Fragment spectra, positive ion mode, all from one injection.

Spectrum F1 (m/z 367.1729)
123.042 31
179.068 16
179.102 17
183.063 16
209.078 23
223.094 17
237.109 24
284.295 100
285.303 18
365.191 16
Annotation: Best ion formula, uncertain: C17H28NaO7+. The call may need more than this one scan. It comes off at 436 s.

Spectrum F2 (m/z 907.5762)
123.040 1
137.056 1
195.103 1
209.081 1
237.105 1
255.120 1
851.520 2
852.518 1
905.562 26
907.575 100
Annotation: Best ion formula, uncertain: C48H84NaO14+. This scan alone may not settle the call. It comes off at 442 s.

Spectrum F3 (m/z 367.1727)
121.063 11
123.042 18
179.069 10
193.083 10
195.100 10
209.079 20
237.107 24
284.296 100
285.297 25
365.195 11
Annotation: Best ion formula, uncertain: C17H28NaO7+. The call may need more than this one scan. Much of the strong signal is not assigned to this ion. It comes off at 434 s.

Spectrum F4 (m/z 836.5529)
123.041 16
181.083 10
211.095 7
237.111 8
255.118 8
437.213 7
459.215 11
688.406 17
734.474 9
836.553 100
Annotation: No formula scored well. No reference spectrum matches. It comes off at 439 s.

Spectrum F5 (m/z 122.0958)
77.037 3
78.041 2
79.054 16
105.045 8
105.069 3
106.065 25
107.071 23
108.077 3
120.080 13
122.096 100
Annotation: Losses from the precursor: NH3 to 105.069. Best ion formula, uncertain: C8H12N+. This scan alone may not settle the call. It comes off at 431 s.

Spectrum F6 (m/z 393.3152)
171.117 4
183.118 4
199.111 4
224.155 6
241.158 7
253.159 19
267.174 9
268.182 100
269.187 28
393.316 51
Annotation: Ion C28H41O+, likely [M+H]+ of C28H40O; structure open. This scan alone may not settle the call. It comes off at 442 s.
Structure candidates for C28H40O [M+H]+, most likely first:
  ergosta-4,6,8,22-tetraen-3-one, CC(C)C(C)C=CC(C)C1CCC2C3=C(CCC21C)C1(C)CCC(=O)C=C1C=C3 0.30
  none of these 0.70

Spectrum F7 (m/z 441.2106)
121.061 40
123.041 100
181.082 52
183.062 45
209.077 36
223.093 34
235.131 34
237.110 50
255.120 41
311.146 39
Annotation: Ion C20H34NaO9+, likely [M+Na]+ of C20H34O9; structure open. This scan alone may not settle the call. It comes off at 441 s.

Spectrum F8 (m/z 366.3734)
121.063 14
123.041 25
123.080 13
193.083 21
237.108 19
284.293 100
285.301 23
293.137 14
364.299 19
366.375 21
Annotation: Best ion formula, uncertain: C24H48NO+. It comes off at 439 s.

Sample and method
Organism: Pseudogymnoascus pannorum
Instrument: impact HD
Preparation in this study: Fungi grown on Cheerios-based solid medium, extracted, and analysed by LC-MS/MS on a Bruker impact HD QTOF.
Material: fungal culture extract
Medium: Cheerios-based medium
Data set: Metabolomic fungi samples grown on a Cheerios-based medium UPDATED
Tags: Metabolomic, fungi, Microbes, Cheerios
Accession: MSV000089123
